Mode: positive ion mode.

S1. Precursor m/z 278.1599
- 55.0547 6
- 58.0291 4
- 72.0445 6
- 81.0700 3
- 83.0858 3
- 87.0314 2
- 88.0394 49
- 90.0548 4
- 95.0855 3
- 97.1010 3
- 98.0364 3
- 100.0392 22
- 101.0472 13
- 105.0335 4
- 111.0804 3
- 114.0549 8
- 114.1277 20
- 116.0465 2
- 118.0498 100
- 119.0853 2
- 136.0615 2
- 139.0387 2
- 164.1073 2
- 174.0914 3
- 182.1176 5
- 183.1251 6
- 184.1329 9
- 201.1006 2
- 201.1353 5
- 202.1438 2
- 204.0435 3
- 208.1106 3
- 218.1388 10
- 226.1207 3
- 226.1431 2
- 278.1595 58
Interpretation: Ion formula probably C12H24NO6+. This ion alone may not settle the call. tR 148 s.
Peaks: 55.0547 C4H7+; 105.0335 C7H5O+ loss of C5H19NO5; 182.1176 C10H16NO2+ loss of C2H8O4; 184.1329 C10H18NO2+ loss of C2H6O4; 218.1388 C10H20NO4+ loss of C2H4O2; 278.1595 C12H24NO6+ precursor

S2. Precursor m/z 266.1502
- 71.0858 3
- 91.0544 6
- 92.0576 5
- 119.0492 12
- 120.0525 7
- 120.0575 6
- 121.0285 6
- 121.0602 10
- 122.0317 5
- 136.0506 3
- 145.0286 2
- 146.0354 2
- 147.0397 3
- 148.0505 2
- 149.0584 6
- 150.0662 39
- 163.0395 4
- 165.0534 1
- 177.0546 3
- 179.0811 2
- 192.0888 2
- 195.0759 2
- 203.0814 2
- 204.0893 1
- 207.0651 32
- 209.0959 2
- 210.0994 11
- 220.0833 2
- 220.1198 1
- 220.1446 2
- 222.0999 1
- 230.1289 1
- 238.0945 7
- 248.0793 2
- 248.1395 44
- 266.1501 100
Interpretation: Precursor loses H2O to 248.1395. Small ions: 91.0544 C7H7+, 71.0858 C5H11+. tR 157 s.

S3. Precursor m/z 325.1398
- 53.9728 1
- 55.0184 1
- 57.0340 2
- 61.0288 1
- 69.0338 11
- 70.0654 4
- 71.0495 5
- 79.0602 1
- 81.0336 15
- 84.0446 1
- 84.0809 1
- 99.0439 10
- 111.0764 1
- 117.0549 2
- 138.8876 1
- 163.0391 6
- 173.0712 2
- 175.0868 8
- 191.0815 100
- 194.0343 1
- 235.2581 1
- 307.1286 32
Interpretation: [M+H]+ of C15H20N2O6, probably Quinoxalinedione + 2Methyl +, Cc1cc2[nH]c(=O)c(=O)n(CC(O)C(O)C(O)CO)c2cc1C. Class: Diazanaphthalenes. tR 148 s.
Peaks: 69.0338 C4H5O+; 70.0654 C4H8N+; 71.0495 C4H7O+; 81.0336 C5H5O+; 99.0439 C5H7O2+; 163.0391 C9H7O3+ loss of C6H14N2O3; 175.0868 C10H11N2O+ loss of C5H10O5; 191.0815 C10H11N2O2+ loss of C5H10O4; 307.1286 C15H19N2O5+ loss of H2O
Candidates for C15H20N2O6 [M+H]+, with the chance of each: Quinoxalinedione + 2Methyl +, Cc1cc2[nH]c(=O)c(=O)n(CC(O)C(O)C(O)CO)c2cc1C 0.84; something else 0.16

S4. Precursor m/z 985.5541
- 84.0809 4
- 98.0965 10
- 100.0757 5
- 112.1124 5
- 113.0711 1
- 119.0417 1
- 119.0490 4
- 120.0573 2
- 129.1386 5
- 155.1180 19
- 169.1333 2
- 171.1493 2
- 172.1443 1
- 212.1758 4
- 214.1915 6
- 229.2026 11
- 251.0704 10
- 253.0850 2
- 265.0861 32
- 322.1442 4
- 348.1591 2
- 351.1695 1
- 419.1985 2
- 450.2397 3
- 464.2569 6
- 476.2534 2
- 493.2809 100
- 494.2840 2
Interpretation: Ion formula probably C56H73N8O8+. tR 161 s.
Peaks: 98.0965 C6H12N+; 100.0757 C5H10NO+; 112.1124 C7H14N+; 119.0490 C8H7O+; 129.1386 C7H17N2+; 155.1180 C8H15N2O+; 214.1915 C11H24N3O+; 229.2026 C11H25N4O+; 251.0704 C16H11O3+; 265.0861 C17H13O3+

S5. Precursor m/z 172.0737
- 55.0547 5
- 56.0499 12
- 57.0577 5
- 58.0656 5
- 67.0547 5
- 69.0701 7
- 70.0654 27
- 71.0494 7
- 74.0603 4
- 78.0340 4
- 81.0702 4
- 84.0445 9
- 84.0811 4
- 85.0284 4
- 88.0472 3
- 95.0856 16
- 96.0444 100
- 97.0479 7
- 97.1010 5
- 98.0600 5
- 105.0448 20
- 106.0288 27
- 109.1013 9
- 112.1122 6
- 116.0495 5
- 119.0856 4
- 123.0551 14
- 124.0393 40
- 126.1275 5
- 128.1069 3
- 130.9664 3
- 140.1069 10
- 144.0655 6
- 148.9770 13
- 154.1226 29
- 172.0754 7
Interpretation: Small ions: 105.0448 C6H5N2+, 98.0600 C5H8NO+, 96.0444 C5H6NO+, 95.0856 C7H11+, 84.0445 C4H6NO+, 71.0494 C4H7O+, 70.0654 C4H8N+, 69.0701 C5H9+, 67.0547 C5H7+, 56.0499 C3H6N+. Commonly read as 70.0654 (proline immonium), though other structures fit. tR 148 s.

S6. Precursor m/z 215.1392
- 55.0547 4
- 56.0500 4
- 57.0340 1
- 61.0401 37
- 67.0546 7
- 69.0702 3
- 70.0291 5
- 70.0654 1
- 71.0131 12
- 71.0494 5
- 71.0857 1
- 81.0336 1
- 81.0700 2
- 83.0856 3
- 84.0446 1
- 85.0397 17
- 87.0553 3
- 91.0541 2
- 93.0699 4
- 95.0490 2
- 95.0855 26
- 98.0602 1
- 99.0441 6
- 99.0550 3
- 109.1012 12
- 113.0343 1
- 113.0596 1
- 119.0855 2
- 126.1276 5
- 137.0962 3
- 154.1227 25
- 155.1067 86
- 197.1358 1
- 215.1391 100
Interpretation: Tentatively Dethiobiotin, CC1NC(=O)NC1CCCCCC(=O)O (C10H18N2O3, [M+H]+). tR 154 s.
Peaks: 55.0547 C4H7+ loss of C6H12N2O3; 56.0500 C3H6N+ loss of C7H13NO3; 67.0546 C5H7+ loss of C5H12N2O3; 70.0291 C3H4NO+ loss of C7H15NO2; 71.0131 C3H3O2+ loss of C7H16N2O; 71.0494 C4H7O+ loss of C6H12N2O2; 85.0397 C3H5N2O+ loss of C7H14O2; 93.0699 C7H9+ loss of C3H10N2O3; 95.0855 C7H11+ loss of C3H8N2O3; 99.0441 C5H7O2+ loss of C5H12N2O; 109.1012 C8H13+ loss of C2H6N2O3; 126.1276 C8H16N+ loss of C2H3NO3; 154.1227 C9H16NO+ loss of CH3NO2; 155.1067 C9H15O2+ loss of CH4N2O; 215.1391 C10H19N2O3+ precursor
Candidates for C10H18N2O3 [M+H]+, with the chance of each: Dethiobiotin, CC1NC(=O)NC1CCCCCC(=O)O 0.59; something else 0.41

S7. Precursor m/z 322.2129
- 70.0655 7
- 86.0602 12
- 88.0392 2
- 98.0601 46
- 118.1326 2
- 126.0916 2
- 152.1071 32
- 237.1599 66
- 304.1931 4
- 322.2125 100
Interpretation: C17H28N3O3+; most likely C17H27N3O3 as [M+H]+. No structure assigned. tR 152 s.
Peaks: 70.0655 C4H8N+; 86.0602 C4H8NO+; 98.0601 C5H8NO+; 152.1071 C9H14NO+ loss of C8H14N2O2; 237.1599 C13H21N2O2+ loss of C4H7NO; 322.2125 C17H28N3O3+ precursor

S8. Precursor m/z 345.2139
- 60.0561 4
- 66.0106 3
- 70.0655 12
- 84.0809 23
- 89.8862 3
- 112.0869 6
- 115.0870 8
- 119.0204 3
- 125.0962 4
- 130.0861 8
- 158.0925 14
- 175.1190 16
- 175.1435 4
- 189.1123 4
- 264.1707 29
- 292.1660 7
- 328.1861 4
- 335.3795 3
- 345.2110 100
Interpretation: Ranked ion formulas (unconfirmed): C15H29N4O5+ (85% of fragment height). Top candidate: [M+H]+ of C15H28N4O5. Under C15H29N4O5+: main product ions: 328.1861 C15H26N3O5+, 292.1660 C15H22N3O3+, 264.1707 C14H22N3O2+, 189.1123 C9H17O4+, 175.1435 C8H19N2O2+, 175.1190 C6H15N4O2+, 158.0925 C6H12N3O2+, 130.0861 C6H12NO2+, 125.0962 C8H13O+, 115.0870 C5H11N2O+, 112.0869 C5H10N3+, 84.0809 C5H10N+, 70.0655 C4H8N+. tR 145 s.

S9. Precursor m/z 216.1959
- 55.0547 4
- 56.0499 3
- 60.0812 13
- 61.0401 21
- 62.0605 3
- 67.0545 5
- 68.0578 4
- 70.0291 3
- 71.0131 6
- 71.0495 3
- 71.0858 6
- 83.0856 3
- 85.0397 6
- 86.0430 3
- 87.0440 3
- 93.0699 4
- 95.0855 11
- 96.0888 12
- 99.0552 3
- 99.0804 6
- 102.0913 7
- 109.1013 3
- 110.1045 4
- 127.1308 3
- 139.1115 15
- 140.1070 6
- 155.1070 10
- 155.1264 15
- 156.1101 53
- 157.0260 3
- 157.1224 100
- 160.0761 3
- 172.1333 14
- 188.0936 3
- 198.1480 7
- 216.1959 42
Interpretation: Ion formula probably C12H26NO2+. tR 154 s.
Peaks: 60.0812 C3H10N+ loss of C9H16O2; 67.0545 C5H7+ loss of C7H19NO2; 71.0131 C3H3O2+ loss of C9H23N; 71.0858 C5H11+ loss of C7H15NO2; 95.0855 C7H11+ loss of C5H15NO2; 99.0804 C6H11O+ loss of C6H15NO; 102.0913 C5H12NO+ loss of C7H14O; 139.1115 C9H15O+ loss of C3H11NO; 157.1224 C9H17O2+ loss of C3H9N; 172.1333 C9H18NO2+ loss of C3H8; 216.1959 C12H26NO2+ precursor

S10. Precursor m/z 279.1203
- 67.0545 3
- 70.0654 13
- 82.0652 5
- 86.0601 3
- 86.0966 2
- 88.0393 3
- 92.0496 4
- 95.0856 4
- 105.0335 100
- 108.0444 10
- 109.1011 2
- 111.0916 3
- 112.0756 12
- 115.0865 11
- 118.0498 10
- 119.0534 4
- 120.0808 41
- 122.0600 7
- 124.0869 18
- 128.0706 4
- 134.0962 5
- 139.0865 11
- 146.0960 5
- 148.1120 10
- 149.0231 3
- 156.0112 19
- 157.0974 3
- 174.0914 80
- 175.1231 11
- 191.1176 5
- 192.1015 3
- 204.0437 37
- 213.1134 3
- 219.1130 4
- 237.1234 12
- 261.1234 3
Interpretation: Small ions: 148.1120 C10H14N+, 146.0960 C10H12N+, 139.0865 C7H11N2O+, 134.0962 C9H12N+, 124.0869 C6H10N3+, 122.0600 C7H8NO+, 120.0808 C8H10N+, 118.0498 C4H8NO3+, 115.0865 C5H11N2O+, 112.0756 C6H10NO+, 108.0444 C6H6NO+, 70.0654 C4H8N+. Commonly read as 120.0808 (phenylalanine immonium), though other structures fit. tR 147 s.

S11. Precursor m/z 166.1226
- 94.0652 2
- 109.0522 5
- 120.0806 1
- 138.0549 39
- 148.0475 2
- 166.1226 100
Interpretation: Composition C10H16NO+; not identified further. tR 158 s.

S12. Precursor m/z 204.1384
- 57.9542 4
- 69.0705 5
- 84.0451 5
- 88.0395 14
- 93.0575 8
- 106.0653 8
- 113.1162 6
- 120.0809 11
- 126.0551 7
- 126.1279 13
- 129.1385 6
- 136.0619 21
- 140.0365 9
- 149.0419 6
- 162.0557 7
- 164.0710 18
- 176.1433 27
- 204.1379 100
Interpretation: Ion formula probably C13H18NO+. tR 153 s.

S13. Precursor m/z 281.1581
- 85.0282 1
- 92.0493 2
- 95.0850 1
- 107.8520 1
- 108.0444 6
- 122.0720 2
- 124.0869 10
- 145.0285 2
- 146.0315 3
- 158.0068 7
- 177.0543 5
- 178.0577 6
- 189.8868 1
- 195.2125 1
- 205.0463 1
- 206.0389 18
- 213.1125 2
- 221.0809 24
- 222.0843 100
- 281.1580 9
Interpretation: Precursor loses C3H9N to 222.0843. Small ions: 124.0869 C6H10N3+. tR 142 s.

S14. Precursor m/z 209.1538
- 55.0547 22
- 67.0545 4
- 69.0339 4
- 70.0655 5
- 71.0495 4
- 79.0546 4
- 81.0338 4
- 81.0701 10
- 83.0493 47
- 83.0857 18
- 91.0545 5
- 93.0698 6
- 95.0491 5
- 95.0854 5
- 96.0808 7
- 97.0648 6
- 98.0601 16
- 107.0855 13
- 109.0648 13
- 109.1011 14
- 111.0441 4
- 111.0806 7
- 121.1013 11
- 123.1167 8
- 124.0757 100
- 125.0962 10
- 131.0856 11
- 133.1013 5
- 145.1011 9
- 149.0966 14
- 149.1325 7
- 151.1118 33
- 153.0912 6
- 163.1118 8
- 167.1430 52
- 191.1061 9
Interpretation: Composition C13H21O2+; not identified further. tR 157 s.
Peaks: 55.0547 C4H7+ loss of C9H14O2; 67.0545 C5H7+ loss of C8H14O2; 71.0495 C4H7O+ loss of C9H14O; 79.0546 C6H7+ loss of C7H14O2; 81.0701 C6H9+ loss of C7H12O2; 83.0493 C5H7O+ loss of C8H14O; 83.0857 C6H11+ loss of C7H10O2; 91.0545 C7H7+ loss of C6H14O2; 93.0698 C7H9+ loss of C6H12O2; 95.0491 C6H7O+ loss of C7H14O; 95.0854 C7H11+ loss of C6H10O2; 97.0648 C6H9O+ loss of C7H12O; 107.0855 C8H11+ loss of C5H10O2; 109.0648 C7H9O+ loss of C6H12O; 109.1011 C8H13+ loss of C5H8O2; 111.0441 C6H7O2+ loss of C7H14; 111.0806 C7H11O+ loss of C6H10O; 123.1167 C9H15+ loss of C4H6O2; 125.0962 C8H13O+ loss of C5H8O; 131.0856 C10H11+ loss of C3H10O2; 145.1011 C11H13+ loss of C2H8O2; 149.0966 C10H13O+ loss of C3H8O; 149.1325 C11H17+ loss of C2H4O2; 151.1118 C10H15O+ loss of C3H6O; 153.0912 C9H13O2+ loss of C4H8; 163.1118 C11H15O+ loss of C2H6O; 167.1430 C11H19O+ loss of C2H2O

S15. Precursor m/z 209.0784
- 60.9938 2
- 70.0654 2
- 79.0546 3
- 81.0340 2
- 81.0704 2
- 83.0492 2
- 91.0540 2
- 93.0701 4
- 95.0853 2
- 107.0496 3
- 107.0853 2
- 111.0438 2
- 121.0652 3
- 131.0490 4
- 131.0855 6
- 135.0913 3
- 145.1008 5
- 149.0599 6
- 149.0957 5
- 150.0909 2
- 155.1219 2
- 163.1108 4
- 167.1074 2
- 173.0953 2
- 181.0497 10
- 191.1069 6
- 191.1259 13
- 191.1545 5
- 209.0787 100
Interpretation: Small ions: 135.0913 C8H11N2+, 111.0438 C6H7O2+, 107.0853 C8H11+, 95.0853 C7H11+, 93.0701 C7H9+, 83.0492 C5H7O+, 79.0546 C6H7+, 70.0654 C4H8N+. Commonly read as 70.0654 (proline immonium), though other structures fit. tR 142 s.

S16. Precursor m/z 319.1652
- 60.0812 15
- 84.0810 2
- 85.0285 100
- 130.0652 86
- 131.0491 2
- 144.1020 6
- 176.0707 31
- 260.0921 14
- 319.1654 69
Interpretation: Tentatively C[N+](C)(C)CC(CC(=O)[O-])OC(=O)Cc1c[nH]c2ccccc12 (C17H22N2O4, [M+H]+). Class: Indoles and derivatives. tR 160 s.
Peaks: 60.0812 C3H10N+; 85.0285 C4H5O2+; 130.0652 C9H8N+ loss of C8H15NO4; 144.1020 C7H14NO2+ loss of C10H9NO2; 176.0707 C10H10NO2+ loss of C7H13NO2; 260.0921 C14H14NO4+ loss of C3H9N; 319.1654 C17H23N2O4+ precursor
Candidates for C17H22N2O4 [M+H]+, with the chance of each: C[N+](C)(C)CC(CC(=O)[O-])OC(=O)Cc1c[nH]c2ccccc12 0.62; something else 0.38

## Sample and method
Source given for the study: environmental samples
Acquired on: Q Exactive
Preparation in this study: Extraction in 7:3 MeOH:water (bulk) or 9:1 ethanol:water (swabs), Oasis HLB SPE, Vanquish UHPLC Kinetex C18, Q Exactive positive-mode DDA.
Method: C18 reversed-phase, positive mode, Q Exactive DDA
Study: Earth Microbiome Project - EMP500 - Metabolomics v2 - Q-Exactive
